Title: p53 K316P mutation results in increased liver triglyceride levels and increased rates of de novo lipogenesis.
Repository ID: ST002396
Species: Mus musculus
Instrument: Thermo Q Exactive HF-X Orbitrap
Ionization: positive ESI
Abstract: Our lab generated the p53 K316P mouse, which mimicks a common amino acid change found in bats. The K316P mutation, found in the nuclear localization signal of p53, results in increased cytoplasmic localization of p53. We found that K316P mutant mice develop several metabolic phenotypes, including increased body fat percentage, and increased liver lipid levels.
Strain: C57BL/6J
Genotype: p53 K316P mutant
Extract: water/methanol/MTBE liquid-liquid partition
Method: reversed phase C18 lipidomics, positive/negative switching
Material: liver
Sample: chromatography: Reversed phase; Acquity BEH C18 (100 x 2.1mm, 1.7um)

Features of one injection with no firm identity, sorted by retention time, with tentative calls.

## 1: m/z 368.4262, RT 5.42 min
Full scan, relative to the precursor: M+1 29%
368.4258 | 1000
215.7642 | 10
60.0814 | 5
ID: Ion formula probably C25H54N+. This scan alone may not settle the call.

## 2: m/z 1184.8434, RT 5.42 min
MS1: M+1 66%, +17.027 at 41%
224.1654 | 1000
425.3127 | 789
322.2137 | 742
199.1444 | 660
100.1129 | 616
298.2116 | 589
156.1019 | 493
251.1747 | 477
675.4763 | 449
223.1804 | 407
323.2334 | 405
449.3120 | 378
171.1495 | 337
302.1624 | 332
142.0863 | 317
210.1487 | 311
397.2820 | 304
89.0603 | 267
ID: [M+H]+ of C62H109N11O11; a weak lead is CC=CCC(C)C=C1C(=O)NC(CC)C(=O)N(C)CC(=O)N(C)C(CC(C)C)C(=O)NC(C(C)C)C(=O)N(C)C(CC(C)C)C(=O)NC(C)C(=O)NC(C)C(=O)N(C)C(CC(C)C)C(=O)N(C)C(CC(C)C)C(=O)N(C)C(C(C)C)C(=O)N1C or something close to it. Estimated probability 0.52.
Possible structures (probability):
21% CC=CCC(C)C=C1C(=O)NC(CC)C(=O)N(C)CC(=O)N(C)C(CC(C)C)C(=O)NC(C(C)C)C(=O)N(C)C(CC(C)C)C(=O)NC(C)C(=O)NC(C)C(=O)N(C)C(CC(C)C)C(=O)N(C)C(CC(C)C)C(=O)N(C)C(C(C)C)C(=O)N1C as [M+H]+
5% CC=CCC(C)C1CC(C)C2C(=O)N(C)C1C(=O)NC(CC)C(=O)N(C)CC(=O)N(C)C(CC(C)C)C(=O)NC(C(C)C)C(=O)N(C)C(CC(C)C)C(=O)NC(C)C(=O)NC(C)C(=O)N(C)C(CC(C)C)C(=O)N(C)C(CC(C)C)C(=O)N2C as [M+H]+
3% Isocyclosporin A, CC=CCC(C)C1OC(=O)C(C(C)C)N(C)C(=O)C(CC(C)C)N(C)C(=O)C(CC(C)C)N(C)C(=O)C(C)NC(=O)C(C)NC(=O)C(CC(C)C)N(C)C(=O)C(C(C)C)NC(=O)C(CC(C)C)N(C)C(=O)CN(C)C(=O)C(CC)NC(=O)C1NC as [M+H-H2O]+
71% other
Assigned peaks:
m/z 100.1129 C6H14N+
m/z 142.0863 C7H12NO2+
m/z 156.1019 C8H14NO2+
m/z 171.1495 C9H19N2O+
m/z 199.1444 C10H19N2O2+
m/z 223.1804 C13H23N2O+
m/z 224.1654 C13H22NO2+
m/z 298.2116 C11H24N9O+
m/z 302.1624 C15H20N5O2+
m/z 322.2137 C17H28N3O3+
m/z 323.2334 C18H31N2O3+

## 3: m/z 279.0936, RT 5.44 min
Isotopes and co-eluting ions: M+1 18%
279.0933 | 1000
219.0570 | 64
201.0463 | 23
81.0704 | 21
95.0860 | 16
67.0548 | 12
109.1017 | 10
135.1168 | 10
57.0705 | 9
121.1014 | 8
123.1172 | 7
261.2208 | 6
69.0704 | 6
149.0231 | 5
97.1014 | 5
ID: The ion is C18H16OP+.

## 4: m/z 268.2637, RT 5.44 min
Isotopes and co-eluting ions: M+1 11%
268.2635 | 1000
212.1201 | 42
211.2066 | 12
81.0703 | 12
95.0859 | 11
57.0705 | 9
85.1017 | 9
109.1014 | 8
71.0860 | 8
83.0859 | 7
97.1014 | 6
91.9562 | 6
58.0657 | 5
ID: The ion is C17H34NO+. Estimated probability 1.00.
Assigned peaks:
m/z 57.0705 C4H9+
m/z 58.0657 C3H8N+
m/z 71.0860 C5H11+ (loss of C12H23NO)
m/z 81.0703 C6H9+ (loss of C11H25NO)
m/z 83.0859 C6H11+ (loss of C11H23NO)
m/z 85.1017 C6H13+ (loss of C11H21NO)
m/z 95.0859 C7H11+ (loss of C10H23NO)
m/z 97.1014 C7H13+ (loss of C10H21NO)
m/z 109.1014 C8H13+ (loss of C9H21NO)
m/z 211.2066 C14H27O+ (loss of C3H7N)
m/z 268.2635 precursor

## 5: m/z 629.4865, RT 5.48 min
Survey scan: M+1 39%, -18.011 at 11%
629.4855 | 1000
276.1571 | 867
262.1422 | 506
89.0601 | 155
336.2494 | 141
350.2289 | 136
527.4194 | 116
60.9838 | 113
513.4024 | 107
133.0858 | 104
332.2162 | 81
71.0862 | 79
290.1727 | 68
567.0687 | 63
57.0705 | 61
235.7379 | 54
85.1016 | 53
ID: Small ions: 89.0601 C4H9O2+, 85.1016 C6H13+, 71.0862 C5H11+, 57.0705 C4H9+.

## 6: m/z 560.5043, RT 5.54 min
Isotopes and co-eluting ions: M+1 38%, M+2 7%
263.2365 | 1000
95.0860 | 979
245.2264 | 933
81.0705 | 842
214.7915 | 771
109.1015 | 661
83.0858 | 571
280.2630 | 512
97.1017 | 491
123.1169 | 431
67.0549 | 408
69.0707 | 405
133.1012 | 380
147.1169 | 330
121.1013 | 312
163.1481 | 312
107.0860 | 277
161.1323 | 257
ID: The ion is C36H66NO3+. Estimated probability 0.94.
Assigned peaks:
m/z 67.0549 C5H7+
m/z 69.0707 C5H9+
m/z 81.0705 C6H9+
m/z 83.0858 C6H11+
m/z 95.0860 C7H11+
m/z 97.1017 C7H13+
m/z 107.0860 C8H11+
m/z 109.1015 C8H13+
m/z 121.1013 C9H13+
m/z 123.1169 C9H15+
m/z 133.1012 C10H13+
m/z 147.1169 C11H15+
m/z 161.1323 C12H17+
m/z 163.1481 C12H19+
m/z 245.2264 C18H29+

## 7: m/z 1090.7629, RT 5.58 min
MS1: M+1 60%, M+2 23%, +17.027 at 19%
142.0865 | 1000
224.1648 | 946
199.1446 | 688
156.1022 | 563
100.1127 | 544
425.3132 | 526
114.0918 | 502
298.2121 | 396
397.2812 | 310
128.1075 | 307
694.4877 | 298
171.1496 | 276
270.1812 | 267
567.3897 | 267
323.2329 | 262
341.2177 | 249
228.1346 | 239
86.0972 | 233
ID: Ion C55H100N11O11+, likely [M+H]+ of C55H99N11O11; structure open. Estimated probability 0.78.
Possible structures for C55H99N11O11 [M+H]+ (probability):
17% CCC1NC(=O)CN(C)C(=O)C(C(C)C)N(C)C(=O)C(CC(C)C)N(C)C(=O)C(CC(C)C)N(C)C(=O)C(C)NC(=O)C(C)NC(=O)C(CC(C)C)N(C)C(=O)C(C(C)C)NC(=O)C(CC(C)C)N(C)C(=O)CN(C)C1=O
83% other
Assigned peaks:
m/z 86.0972 C5H12N+
m/z 100.1127 C6H14N+
m/z 114.0918 C6H12NO+
m/z 128.1075 C7H14NO+
m/z 142.0865 C7H12NO2+
m/z 156.1022 C8H14NO2+
m/z 171.1496 C9H19N2O+
m/z 199.1446 C10H19N2O2+
m/z 224.1648 C13H22NO2+
m/z 228.1346 C10H18N3O3+

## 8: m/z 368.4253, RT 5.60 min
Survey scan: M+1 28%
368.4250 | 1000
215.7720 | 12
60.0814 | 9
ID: Ion formula probably C25H54N+. This scan alone may not settle the call.

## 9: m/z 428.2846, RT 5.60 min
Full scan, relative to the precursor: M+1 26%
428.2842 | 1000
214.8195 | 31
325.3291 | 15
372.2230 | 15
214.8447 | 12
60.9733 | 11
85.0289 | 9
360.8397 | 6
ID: Neutral losses: C4H8 to 372.2230. Small ions: 85.0289 C4H5O2+.

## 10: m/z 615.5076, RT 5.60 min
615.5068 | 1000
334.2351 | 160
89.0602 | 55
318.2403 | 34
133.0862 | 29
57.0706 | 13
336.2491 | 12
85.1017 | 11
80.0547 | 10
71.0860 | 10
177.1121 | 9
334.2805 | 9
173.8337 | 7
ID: Ion formula probably C36H68N2NaO4+. Estimated probability 0.65.
Possible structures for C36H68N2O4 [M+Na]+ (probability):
16% CCCCCCCCC=CCCCCCCCC(=O)NOONC(=O)CCCCCCCC=CCCCCCCCC (in silico)
84% other
Assigned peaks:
m/z 57.0706 C4H9+
m/z 71.0860 C5H11+
m/z 85.1017 C6H13+
m/z 318.2403 C18H33NNaO2+
m/z 334.2351 C18H33NNaO3+
m/z 615.5068 precursor

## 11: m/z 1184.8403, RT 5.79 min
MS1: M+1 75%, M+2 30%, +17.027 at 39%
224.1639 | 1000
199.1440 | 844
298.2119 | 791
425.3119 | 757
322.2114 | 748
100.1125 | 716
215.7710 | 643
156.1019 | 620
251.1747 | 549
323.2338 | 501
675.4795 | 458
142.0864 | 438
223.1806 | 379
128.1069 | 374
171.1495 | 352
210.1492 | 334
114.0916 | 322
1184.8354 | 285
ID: [M+H]+ of C62H109N11O11; a weak lead is CC=CCC(C)C=C1C(=O)NC(CC)C(=O)N(C)CC(=O)N(C)C(CC(C)C)C(=O)NC(C(C)C)C(=O)N(C)C(CC(C)C)C(=O)NC(C)C(=O)NC(C)C(=O)N(C)C(CC(C)C)C(=O)N(C)C(CC(C)C)C(=O)N(C)C(C(C)C)C(=O)N1C or something close to it. Estimated probability 0.52.
Possible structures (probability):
21% CC=CCC(C)C=C1C(=O)NC(CC)C(=O)N(C)CC(=O)N(C)C(CC(C)C)C(=O)NC(C(C)C)C(=O)N(C)C(CC(C)C)C(=O)NC(C)C(=O)NC(C)C(=O)N(C)C(CC(C)C)C(=O)N(C)C(CC(C)C)C(=O)N(C)C(C(C)C)C(=O)N1C as [M+H]+
5% CC=CCC(C)C1CC(C)C2C(=O)N(C)C1C(=O)NC(CC)C(=O)N(C)CC(=O)N(C)C(CC(C)C)C(=O)NC(C(C)C)C(=O)N(C)C(CC(C)C)C(=O)NC(C)C(=O)NC(C)C(=O)N(C)C(CC(C)C)C(=O)N(C)C(CC(C)C)C(=O)N2C as [M+H]+
3% Isocyclosporin A, CC=CCC(C)C1OC(=O)C(C(C)C)N(C)C(=O)C(CC(C)C)N(C)C(=O)C(CC(C)C)N(C)C(=O)C(C)NC(=O)C(C)NC(=O)C(CC(C)C)N(C)C(=O)C(C(C)C)NC(=O)C(CC(C)C)N(C)C(=O)CN(C)C(=O)C(CC)NC(=O)C1NC as [M+H-H2O]+
71% other
Assigned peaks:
m/z 100.1125 C6H14N+
m/z 114.0916 C6H12NO+
m/z 128.1069 C7H14NO+
m/z 142.0864 C7H12NO2+
m/z 156.1019 C8H14NO2+
m/z 171.1495 C9H19N2O+
m/z 199.1440 C10H19N2O2+
m/z 210.1492 C12H20NO2+
m/z 223.1806 C13H23N2O+
m/z 224.1639 C11H20N4O+•
m/z 298.2119 C11H24N9O+
m/z 322.2114 C13H24N9O+
m/z 323.2338 C18H31N2O3+
m/z 1184.8354 precursor

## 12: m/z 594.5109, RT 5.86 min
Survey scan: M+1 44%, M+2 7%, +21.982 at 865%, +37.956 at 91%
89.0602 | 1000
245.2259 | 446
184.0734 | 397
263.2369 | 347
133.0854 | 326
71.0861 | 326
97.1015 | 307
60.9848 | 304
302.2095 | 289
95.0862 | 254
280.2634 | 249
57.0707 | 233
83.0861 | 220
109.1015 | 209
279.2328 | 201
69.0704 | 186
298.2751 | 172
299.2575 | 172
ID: Small ions: 109.1015 C8H13+, 97.1015 C7H13+, 95.0862 C7H11+, 89.0602 C4H9O2+, 83.0861 C6H11+, 71.0861 C5H11+, 69.0704 C5H9+, 57.0707 C4H9+.

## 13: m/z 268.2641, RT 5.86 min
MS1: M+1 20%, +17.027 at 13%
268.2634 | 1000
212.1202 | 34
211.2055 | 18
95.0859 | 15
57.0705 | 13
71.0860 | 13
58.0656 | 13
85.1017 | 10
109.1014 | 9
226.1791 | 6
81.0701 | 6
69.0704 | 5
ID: The ion is C17H34NO+. Estimated probability 1.00.
Assigned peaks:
m/z 57.0705 C4H9+
m/z 58.0656 C3H8N+
m/z 69.0704 C5H9+ (loss of C12H25NO)
m/z 71.0860 C5H11+ (loss of C12H23NO)
m/z 81.0701 C6H9+ (loss of C11H25NO)
m/z 85.1017 C6H13+ (loss of C11H21NO)
m/z 95.0859 C7H11+ (loss of C10H23NO)
m/z 109.1014 C8H13+ (loss of C9H21NO)
m/z 211.2055 C14H27O+ (loss of C3H7N)
m/z 268.2634 precursor

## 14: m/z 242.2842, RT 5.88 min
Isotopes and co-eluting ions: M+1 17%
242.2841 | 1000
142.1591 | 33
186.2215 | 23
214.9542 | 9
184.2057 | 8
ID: Likely Tetrabutylammonium, CCCC[N+](CCCC)(CCCC)CCCC or a close isomer (C16H36N, [M]+). Likely class: Organonitrogen compounds. Estimated probability 0.89.
Possible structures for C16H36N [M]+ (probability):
40% Tetrabutylammonium, CCCC[N+](CCCC)(CCCC)CCCC
60% other
Assigned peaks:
m/z 142.1591 C9H20N+ (loss of C7H16)
m/z 184.2057 C12H26N+ (loss of C4H10)
m/z 186.2215 C12H28N+ (loss of C4H8)
m/z 242.2841 precursor

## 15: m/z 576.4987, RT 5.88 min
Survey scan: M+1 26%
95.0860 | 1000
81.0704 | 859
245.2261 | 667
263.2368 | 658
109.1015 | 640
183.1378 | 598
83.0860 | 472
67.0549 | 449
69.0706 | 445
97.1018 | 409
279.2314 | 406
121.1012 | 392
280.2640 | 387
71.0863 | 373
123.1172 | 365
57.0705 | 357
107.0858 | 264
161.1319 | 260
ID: Ion formula probably C36H66NO4+. Estimated probability 0.56.
Assigned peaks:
m/z 57.0705 C4H9+
m/z 67.0549 C5H7+
m/z 69.0706 C5H9+
m/z 71.0863 C5H11+
m/z 81.0704 C6H9+
m/z 83.0860 C6H11+
m/z 95.0860 C7H11+
m/z 97.1018 C7H13+
m/z 107.0858 C8H11+
m/z 109.1015 C8H13+
m/z 121.1012 C9H13+
m/z 123.1172 C9H15+
m/z 183.1378 C11H19O2+
m/z 263.2368 C18H31O+
m/z 280.2640 C18H34NO+

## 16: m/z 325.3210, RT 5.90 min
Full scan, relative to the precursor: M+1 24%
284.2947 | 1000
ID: Ion formula probably C20H41N2O+. Estimated probability 0.64.
Assigned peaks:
m/z 284.2947 C18H38NO+ (loss of C2H3N)

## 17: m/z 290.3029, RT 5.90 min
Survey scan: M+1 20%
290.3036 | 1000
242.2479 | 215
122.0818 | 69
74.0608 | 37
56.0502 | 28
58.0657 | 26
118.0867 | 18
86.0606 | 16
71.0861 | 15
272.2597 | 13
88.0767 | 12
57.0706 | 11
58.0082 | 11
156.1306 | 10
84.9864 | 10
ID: Small ions: 88.0767 C4H10NO+, 86.0606 C4H8NO+, 74.0608 C3H8NO+, 71.0861 C5H11+, 58.0657 C3H8N+, 57.0706 C4H9+, 56.0502 C3H6N+.

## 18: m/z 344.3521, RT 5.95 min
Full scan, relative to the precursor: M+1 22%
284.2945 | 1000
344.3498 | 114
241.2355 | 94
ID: Ion formula probably C21H46NO2+.

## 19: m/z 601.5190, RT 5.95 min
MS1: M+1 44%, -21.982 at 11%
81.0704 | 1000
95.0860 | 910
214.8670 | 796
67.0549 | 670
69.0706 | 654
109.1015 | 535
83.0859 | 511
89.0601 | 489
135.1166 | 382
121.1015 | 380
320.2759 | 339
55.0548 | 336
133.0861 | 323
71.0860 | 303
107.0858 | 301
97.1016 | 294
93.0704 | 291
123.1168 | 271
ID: Ion formula probably C39H69O4+.
Assigned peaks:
m/z 55.0548 C4H7+
m/z 67.0549 C5H7+
m/z 69.0706 C5H9+
m/z 71.0860 C5H11+
m/z 81.0704 C6H9+
m/z 83.0859 C6H11+
m/z 93.0704 C7H9+
m/z 95.0860 C7H11+
m/z 97.1016 C7H13+
m/z 107.0858 C8H11+
m/z 109.1015 C8H13+
m/z 121.1015 C9H13+
m/z 123.1168 C9H15+
m/z 135.1166 C10H15+

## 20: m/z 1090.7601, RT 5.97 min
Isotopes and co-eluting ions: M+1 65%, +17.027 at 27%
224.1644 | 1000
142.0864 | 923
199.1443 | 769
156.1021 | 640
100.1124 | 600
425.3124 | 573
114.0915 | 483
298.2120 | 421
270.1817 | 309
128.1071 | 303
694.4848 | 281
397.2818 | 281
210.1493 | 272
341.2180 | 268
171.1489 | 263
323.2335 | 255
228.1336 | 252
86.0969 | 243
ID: Ion C55H100N11O11+, likely [M+H]+ of C55H99N11O11; structure open. Estimated probability 0.78.
Possible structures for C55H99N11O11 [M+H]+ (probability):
17% CCC1NC(=O)CN(C)C(=O)C(C(C)C)N(C)C(=O)C(CC(C)C)N(C)C(=O)C(CC(C)C)N(C)C(=O)C(C)NC(=O)C(C)NC(=O)C(CC(C)C)N(C)C(=O)C(C(C)C)NC(=O)C(CC(C)C)N(C)C(=O)CN(C)C1=O
83% other
Assigned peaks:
m/z 86.0969 C5H12N+
m/z 100.1124 C6H14N+
m/z 114.0915 C6H12NO+
m/z 128.1071 C7H14NO+
m/z 142.0864 C7H12NO2+
m/z 156.1021 C8H14NO2+
m/z 171.1489 C9H19N2O+
m/z 199.1443 C10H19N2O2+
m/z 210.1493 C12H20NO2+
m/z 224.1644 C13H22NO2+
m/z 228.1336 C8H16N6O2+•
m/z 270.1817 C13H24N3O3+
m/z 323.2335 C18H31N2O3+

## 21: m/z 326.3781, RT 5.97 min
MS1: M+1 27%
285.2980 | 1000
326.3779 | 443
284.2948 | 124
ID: The ion is C22H48N+. This scan alone may not settle the call. Some main peaks are unassigned, so the spectrum may be mixed.

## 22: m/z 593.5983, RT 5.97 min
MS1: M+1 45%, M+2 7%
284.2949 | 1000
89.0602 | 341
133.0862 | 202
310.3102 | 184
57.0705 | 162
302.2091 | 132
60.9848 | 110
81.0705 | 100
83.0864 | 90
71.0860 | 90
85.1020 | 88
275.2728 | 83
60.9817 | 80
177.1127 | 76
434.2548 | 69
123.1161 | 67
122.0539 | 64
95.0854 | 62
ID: Ion formula probably C38H77N2O2+. Estimated probability 0.67.
Assigned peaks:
m/z 57.0705 C4H9+
m/z 71.0860 C5H11+
m/z 81.0705 C6H9+
m/z 83.0864 C6H11+
m/z 85.1020 C6H13+
m/z 95.0854 C7H11+
m/z 284.2949 C18H38NO+

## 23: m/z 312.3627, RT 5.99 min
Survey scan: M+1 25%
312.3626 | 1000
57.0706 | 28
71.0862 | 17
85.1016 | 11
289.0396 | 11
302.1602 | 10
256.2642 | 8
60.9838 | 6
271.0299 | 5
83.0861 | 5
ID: Ion formula probably C21H46N+. Likely class: Organonitrogen compounds. This scan alone may not settle the call. Estimated probability 0.86.
Assigned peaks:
m/z 57.0706 C4H9+
m/z 71.0862 C5H11+
m/z 83.0861 C6H11+
m/z 85.1016 C6H13+
m/z 312.3626 precursor

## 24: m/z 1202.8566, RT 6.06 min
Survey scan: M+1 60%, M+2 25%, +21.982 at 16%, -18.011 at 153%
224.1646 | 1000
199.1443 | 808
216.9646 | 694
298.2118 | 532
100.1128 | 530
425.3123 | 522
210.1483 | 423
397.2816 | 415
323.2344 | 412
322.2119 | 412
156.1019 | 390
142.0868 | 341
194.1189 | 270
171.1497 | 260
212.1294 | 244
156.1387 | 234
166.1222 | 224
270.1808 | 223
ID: Small ions: 171.1497 C9H19N2O+, 156.1387 C9H18NO+, 142.0868 C7H12NO2+, 100.1128 C6H14N+.

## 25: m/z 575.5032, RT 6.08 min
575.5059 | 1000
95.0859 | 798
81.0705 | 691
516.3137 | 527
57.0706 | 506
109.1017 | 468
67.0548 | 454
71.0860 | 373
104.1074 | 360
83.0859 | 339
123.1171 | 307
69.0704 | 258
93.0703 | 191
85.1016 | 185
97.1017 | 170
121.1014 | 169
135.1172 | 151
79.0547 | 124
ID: Small ions: 135.1172 C10H15+, 123.1171 C9H15+, 121.1014 C9H13+, 109.1017 C8H13+, 104.1074 C5H14NO+, 97.1017 C7H13+, 95.0859 C7H11+, 93.0703 C7H9+, 85.1016 C6H13+, 83.0859 C6H11+, 81.0705 C6H9+, 79.0547 C6H7+, 71.0860 C5H11+, 69.0704 C5H9+, 67.0548 C5H7+, 57.0706 C4H9+.
